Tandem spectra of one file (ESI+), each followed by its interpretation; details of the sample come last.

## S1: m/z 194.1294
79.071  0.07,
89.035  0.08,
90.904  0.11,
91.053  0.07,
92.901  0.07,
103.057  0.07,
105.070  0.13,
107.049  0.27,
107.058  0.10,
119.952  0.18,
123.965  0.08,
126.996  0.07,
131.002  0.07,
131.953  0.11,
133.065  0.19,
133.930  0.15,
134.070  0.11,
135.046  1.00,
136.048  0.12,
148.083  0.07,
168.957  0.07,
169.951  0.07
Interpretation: Ion formula probably C10H16N3O+. This spectrum alone may not be enough to confirm it. Some main peaks are unassigned, so the spectrum may be mixed. It comes off at 1026 s.

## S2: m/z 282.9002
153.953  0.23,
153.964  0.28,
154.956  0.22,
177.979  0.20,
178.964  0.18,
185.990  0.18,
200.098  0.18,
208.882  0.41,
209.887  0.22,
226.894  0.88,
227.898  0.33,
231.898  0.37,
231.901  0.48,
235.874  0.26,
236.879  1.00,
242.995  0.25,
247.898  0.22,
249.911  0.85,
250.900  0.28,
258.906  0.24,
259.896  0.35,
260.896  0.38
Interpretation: Formula: undetermined. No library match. It comes off at 1027 s.

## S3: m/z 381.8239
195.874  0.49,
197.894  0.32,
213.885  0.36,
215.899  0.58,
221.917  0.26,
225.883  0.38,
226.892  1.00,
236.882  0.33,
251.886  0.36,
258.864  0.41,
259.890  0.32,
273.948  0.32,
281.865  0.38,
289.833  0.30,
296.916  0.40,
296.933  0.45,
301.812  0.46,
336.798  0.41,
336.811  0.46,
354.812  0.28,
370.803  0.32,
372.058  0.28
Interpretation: Precursor loses HCN to 354.812, CH3NO to 336.798. Formula: undetermined. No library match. It comes off at 1030 s.

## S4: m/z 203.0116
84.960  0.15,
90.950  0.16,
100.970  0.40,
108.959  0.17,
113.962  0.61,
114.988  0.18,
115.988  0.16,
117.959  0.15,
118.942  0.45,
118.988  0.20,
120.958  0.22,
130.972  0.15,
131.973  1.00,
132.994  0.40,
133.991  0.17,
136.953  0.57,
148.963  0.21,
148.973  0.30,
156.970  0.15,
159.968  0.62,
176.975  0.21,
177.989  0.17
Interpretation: Precursor loses C2H6O to 156.970. Formula: undetermined. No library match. It comes off at 1032 s.

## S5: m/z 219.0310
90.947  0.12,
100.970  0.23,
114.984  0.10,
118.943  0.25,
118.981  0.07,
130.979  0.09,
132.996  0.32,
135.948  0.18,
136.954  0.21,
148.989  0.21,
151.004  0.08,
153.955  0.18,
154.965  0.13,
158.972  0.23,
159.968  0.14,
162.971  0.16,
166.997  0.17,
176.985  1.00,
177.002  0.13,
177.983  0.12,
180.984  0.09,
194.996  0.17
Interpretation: Likely inorganic or metal-containing ion. Estimated probability 0.80. It comes off at 1044 s.

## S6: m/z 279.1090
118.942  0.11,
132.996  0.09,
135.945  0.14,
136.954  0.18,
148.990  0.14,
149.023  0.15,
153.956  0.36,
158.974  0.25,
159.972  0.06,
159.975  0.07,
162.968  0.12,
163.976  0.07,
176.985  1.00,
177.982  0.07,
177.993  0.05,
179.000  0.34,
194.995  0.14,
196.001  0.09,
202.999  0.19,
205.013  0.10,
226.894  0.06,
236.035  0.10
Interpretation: Likely metal adduct ion. Estimated probability 0.54. It comes off at 1044 s.

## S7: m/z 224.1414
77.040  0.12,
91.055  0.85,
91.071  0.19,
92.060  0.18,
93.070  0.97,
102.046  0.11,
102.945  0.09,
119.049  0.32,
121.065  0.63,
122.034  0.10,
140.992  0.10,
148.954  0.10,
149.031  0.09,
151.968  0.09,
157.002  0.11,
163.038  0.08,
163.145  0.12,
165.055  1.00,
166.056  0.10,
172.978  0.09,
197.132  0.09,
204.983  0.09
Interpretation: Ranked ion formulas (unconfirmed): C11H18N3O2+, score 0.27. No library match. It comes off at 1065 s.

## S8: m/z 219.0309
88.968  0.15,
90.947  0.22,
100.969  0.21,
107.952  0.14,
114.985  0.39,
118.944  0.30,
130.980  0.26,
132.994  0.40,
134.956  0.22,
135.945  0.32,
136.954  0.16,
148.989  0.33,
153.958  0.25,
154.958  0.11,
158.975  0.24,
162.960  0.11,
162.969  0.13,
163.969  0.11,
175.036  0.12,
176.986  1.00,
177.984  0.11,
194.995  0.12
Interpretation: Likely inorganic or metal-containing ion. Estimated probability 0.80. It comes off at 1075 s.

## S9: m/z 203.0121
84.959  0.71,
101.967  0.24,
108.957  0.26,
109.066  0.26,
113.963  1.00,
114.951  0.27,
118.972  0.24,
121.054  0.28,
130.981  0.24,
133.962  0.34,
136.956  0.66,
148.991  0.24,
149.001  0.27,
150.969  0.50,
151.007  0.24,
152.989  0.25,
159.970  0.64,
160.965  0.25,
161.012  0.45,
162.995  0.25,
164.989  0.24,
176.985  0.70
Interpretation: Precursor loses C3H6 to 160.965. Formula: undetermined. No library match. It comes off at 1077 s.

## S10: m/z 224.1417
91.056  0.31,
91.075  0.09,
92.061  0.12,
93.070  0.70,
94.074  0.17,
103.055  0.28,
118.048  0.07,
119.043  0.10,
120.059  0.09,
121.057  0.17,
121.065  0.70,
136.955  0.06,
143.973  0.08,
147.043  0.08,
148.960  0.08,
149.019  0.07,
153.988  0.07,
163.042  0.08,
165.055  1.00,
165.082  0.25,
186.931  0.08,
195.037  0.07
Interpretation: Low-mass fragments fit 91.075 C4H11O2+. Ranked ion formulas (unconfirmed): C11H18N3O2+, score 0.28. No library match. It comes off at 1082 s.

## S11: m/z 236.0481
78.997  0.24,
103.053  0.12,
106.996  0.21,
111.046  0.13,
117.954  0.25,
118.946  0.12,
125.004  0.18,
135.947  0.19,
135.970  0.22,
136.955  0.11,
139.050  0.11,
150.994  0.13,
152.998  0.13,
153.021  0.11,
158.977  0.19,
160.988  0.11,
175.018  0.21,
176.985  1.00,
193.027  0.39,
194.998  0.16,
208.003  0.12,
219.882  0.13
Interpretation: Formula: undetermined. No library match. It comes off at 1086 s.

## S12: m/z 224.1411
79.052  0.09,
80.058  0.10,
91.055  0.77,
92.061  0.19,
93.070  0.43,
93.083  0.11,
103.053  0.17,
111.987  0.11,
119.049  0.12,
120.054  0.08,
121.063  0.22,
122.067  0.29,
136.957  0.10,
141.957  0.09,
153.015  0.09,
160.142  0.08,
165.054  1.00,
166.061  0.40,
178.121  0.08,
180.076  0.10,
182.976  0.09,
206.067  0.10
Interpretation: Ranked ion formulas (unconfirmed): C11H18N3O2+, score 0.37. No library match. It comes off at 1093 s.

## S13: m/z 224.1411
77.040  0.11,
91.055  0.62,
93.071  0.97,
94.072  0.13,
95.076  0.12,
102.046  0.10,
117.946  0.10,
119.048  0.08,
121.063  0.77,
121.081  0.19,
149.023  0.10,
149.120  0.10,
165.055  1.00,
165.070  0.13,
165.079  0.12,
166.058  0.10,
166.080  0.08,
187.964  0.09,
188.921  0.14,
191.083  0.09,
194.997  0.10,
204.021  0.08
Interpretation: Low-mass fragments fit 93.071 C7H9+. Ranked ion formulas (unconfirmed): C11H18N3O2+, score 0.23. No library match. It comes off at 1098 s.

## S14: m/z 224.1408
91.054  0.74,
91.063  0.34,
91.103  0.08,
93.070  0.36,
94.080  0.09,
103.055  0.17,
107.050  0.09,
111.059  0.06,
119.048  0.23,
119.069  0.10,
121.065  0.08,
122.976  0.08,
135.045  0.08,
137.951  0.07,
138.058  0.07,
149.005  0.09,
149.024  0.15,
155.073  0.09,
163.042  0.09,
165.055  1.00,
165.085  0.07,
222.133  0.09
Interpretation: Ranked ion formulas (unconfirmed): C11H18N3O2+, score 0.25. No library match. It comes off at 1105 s.

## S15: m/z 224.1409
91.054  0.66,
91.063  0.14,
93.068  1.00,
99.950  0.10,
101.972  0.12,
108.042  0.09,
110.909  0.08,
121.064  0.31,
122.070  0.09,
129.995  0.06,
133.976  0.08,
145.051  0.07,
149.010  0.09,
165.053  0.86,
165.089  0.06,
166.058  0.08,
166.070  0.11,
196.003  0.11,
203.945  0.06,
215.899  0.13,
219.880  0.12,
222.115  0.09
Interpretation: Ranked ion formulas (unconfirmed): C11H18N3O2+, score 0.22. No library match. It comes off at 1107 s.
